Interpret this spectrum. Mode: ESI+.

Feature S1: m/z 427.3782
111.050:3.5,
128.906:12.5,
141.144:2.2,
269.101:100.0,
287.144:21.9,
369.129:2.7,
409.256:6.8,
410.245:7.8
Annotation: Ion formula C26H51O4+; adduct and structure open. A better scan would help confirm this. Some main peaks are unassigned, so the spectrum may be mixed. Observed at 6.3 min.

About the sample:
Sample origin: Homo sapiens
Mass spectrometer: LTQ Orbitrap Velos
Strain: Calu-3
Method: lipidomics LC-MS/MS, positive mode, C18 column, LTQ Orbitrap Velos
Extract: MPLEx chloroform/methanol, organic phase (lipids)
Material: cultured lung cells, lipid extract
Treatment: mock infection
Time: 36 h
Dataset: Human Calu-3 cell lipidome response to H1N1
